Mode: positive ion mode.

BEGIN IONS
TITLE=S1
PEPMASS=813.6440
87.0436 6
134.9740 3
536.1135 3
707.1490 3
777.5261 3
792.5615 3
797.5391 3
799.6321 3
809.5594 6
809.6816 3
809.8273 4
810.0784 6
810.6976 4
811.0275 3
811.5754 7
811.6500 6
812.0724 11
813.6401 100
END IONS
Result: Low-mass fragments fit 87.0436 C4H7O2+. Eluted at 629 s.

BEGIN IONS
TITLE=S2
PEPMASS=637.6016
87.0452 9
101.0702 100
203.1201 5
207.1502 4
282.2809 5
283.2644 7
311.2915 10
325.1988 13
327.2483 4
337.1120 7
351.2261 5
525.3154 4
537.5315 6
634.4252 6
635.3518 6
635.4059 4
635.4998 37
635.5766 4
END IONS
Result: Likely inorganic or metal-containing ion. This scan alone may not settle the call. Eluted at 630 s.

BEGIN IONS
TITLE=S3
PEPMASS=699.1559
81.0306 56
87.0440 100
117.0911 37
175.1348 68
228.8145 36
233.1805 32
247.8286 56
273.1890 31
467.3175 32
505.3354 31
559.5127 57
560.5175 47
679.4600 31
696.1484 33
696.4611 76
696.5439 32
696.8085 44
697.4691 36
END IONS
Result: Low-mass fragments fit 117.0911 C6H13O2+, 87.0440 C4H7O2+. Eluted at 630 s.

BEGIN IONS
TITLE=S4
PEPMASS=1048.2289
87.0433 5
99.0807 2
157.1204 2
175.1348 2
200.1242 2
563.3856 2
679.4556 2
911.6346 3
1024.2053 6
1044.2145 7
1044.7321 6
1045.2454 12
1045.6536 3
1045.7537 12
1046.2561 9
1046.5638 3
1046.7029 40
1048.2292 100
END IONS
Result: Low-mass fragments fit 99.0807 C6H11O+, 87.0433 C4H7O2+. Eluted at 631 s.

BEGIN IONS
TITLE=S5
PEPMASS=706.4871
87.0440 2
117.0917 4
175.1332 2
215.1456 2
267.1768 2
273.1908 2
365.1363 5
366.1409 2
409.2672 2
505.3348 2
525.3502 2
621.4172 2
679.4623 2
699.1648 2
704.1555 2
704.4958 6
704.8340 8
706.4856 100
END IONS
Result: Low-mass fragments fit 117.0917 C6H13O2+, 87.0440 C4H7O2+. Eluted at 633 s.

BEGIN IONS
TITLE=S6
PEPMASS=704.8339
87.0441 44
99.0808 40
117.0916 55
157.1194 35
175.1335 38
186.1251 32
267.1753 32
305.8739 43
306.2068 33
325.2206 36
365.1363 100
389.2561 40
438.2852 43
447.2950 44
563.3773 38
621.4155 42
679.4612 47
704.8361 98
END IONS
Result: Low-mass fragments fit 117.0916 C6H13O2+, 99.0808 C6H11O+, 87.0441 C4H7O2+. Eluted at 633 s.

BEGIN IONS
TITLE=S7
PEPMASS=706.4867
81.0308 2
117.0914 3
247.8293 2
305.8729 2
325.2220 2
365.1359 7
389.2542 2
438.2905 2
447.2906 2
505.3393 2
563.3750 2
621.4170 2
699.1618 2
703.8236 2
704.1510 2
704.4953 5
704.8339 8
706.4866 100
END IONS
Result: Low-mass fragments fit 117.0914 C6H13O2+. Eluted at 634 s.

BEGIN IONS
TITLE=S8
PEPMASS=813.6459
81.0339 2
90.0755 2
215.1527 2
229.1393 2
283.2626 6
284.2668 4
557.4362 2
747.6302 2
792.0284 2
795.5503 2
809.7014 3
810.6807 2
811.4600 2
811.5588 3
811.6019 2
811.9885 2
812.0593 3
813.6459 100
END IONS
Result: Low-mass fragments fit 81.0339 C5H5O+. Eluted at 634 s.

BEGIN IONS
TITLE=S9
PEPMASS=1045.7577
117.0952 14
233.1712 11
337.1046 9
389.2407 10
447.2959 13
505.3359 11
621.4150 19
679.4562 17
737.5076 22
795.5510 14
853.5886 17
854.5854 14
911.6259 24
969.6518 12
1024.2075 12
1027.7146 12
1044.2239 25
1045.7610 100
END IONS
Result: Unknown. Eluted at 635 s.

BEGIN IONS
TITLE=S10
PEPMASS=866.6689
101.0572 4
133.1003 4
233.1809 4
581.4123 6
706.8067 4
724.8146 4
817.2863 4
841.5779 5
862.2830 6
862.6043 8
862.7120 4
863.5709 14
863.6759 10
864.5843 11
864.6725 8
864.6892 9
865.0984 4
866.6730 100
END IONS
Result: Tentative composition C48H93NNaO10+. Another ion of the same compound would help confirm this. Eluted at 636 s.

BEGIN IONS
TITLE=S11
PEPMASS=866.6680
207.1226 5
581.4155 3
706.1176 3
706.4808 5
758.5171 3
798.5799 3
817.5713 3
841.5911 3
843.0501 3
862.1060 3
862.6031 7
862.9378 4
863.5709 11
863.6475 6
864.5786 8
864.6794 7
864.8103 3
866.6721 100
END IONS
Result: Tentative composition C48H93NNaO10+. Another ion of the same compound would help confirm this. Eluted at 636 s.

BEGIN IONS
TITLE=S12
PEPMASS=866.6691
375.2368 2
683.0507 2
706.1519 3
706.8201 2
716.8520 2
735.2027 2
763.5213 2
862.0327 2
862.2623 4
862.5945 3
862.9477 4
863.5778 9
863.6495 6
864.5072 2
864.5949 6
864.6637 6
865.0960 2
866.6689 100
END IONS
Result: Tentative composition C48H93NNaO10+. Another ion of the same compound would help confirm this. Eluted at 638 s.

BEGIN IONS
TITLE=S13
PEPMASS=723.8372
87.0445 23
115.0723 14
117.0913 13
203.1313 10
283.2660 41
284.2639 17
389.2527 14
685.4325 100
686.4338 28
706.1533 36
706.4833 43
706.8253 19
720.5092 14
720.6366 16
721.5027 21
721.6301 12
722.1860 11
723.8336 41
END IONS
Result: Low-mass fragments fit 117.0913 C6H13O2+, 87.0445 C4H7O2+. Eluted at 642 s.

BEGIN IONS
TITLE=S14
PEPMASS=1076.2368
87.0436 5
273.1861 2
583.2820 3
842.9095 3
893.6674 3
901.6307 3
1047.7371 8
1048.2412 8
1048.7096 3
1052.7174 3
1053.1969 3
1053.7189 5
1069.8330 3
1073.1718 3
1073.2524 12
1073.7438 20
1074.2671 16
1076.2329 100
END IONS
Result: Mass differences fit CO to 1048.2412. Low-mass fragments fit 87.0436 C4H7O2+. Eluted at 642 s.

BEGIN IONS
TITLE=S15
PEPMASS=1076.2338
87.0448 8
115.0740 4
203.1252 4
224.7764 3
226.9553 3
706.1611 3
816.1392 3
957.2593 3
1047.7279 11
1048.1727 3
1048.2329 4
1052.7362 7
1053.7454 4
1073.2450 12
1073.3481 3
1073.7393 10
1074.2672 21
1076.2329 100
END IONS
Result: Low-mass fragments fit 87.0448 C4H7O2+. Eluted at 643 s.

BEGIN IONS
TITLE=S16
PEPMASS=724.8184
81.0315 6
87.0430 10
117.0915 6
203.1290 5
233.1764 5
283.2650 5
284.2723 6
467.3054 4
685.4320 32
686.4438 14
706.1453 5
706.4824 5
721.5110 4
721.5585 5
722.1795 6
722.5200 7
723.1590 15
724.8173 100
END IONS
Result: Low-mass fragments fit 117.0915 C6H13O2+. Eluted at 645 s.

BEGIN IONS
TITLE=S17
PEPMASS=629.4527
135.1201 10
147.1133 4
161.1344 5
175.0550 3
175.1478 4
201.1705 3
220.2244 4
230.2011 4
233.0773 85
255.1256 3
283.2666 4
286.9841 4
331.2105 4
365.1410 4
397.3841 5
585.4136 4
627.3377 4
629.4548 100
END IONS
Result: Tentative composition C37H61N2O6+. This scan alone may not settle the call. Eluted at 646 s.
Annotated peaks: 147.1133: C6H15N2O2+; 175.1478: C13H19+; 233.0773: C8H13N2O6+; 331.2105: C17H31O6+; 397.3841: C29H49+; 585.4136: C36H57O6+ (CH4N2 lost); 629.4548: C37H61N2O6+ precursor

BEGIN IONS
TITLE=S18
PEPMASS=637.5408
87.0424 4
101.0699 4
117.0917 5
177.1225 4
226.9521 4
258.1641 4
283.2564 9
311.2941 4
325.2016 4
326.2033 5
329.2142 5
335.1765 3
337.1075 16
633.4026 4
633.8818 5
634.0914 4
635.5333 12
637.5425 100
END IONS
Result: Likely inorganic or metal-containing ion. This scan alone may not settle the call. Eluted at 647 s.

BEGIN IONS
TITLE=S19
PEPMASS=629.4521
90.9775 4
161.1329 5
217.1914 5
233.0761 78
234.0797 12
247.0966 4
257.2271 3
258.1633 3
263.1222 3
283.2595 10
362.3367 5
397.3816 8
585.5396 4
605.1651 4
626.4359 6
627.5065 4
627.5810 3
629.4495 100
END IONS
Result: Tentative composition C37H61N2O6+. This scan alone may not settle the call. Eluted at 647 s.
Annotated peaks: 161.1329: C12H17+; 217.1914: C11H25N2O2+; 233.0761: C8H13N2O6+; 247.0966: C14H15O4+; 257.2271: C19H29+; 263.1222: C10H19N2O6+; 397.3816: C29H49+; 629.4495: C37H61N2O6+ precursor

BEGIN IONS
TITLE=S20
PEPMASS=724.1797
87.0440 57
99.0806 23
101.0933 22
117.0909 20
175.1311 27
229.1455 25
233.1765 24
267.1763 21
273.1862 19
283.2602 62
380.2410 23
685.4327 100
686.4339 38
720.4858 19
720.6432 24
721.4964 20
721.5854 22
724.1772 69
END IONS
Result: Low-mass fragments fit 117.0909 C6H13O2+, 99.0806 C6H11O+, 87.0440 C4H7O2+. Eluted at 647 s.

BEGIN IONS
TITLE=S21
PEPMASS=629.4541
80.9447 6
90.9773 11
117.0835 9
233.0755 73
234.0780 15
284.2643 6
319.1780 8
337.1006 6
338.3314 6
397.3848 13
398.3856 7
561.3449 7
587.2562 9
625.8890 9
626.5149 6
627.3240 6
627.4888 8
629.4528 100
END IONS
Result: Tentative composition C37H61N2O6+. This scan alone may not settle the call. Eluted at 648 s.
Annotated peaks: 233.0755: C8H13N2O6+; 319.1780: C18H25NO4+•; 629.4528: C37H61N2O6+ precursor

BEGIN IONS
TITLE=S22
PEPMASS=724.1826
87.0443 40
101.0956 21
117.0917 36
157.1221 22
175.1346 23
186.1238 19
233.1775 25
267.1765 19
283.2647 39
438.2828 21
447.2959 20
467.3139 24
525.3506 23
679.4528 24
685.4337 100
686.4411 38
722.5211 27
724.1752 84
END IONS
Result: Low-mass fragments fit 117.0917 C6H13O2+, 87.0443 C4H7O2+. Eluted at 649 s.

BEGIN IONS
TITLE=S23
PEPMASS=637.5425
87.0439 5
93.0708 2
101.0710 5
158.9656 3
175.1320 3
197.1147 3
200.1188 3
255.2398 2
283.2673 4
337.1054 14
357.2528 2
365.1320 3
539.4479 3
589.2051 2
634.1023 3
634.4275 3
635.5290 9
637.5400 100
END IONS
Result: Likely inorganic or metal-containing ion. This scan alone may not settle the call. Eluted at 649 s.

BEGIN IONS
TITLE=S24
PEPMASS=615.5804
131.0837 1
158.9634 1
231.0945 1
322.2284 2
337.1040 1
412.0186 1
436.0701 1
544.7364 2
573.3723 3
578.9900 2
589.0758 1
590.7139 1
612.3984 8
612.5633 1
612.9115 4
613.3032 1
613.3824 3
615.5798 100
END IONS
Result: Tentative composition C38H76N2NaO2+. Another ion of the same compound would help confirm this. Eluted at 650 s.

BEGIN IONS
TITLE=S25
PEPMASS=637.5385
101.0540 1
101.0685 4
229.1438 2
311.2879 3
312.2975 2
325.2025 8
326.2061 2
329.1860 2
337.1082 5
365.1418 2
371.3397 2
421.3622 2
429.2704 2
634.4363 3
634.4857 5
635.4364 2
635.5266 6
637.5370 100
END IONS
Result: Likely inorganic or metal-containing ion. This scan alone may not settle the call. Eluted at 651 s.

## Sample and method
Source: Homo sapiens
MS platform: maXis
Study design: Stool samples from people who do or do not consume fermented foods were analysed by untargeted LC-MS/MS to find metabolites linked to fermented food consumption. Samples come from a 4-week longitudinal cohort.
Material: feces
Study: Danone fermentation study
Tags: fecal, fermentation, fermented foods
MassIVE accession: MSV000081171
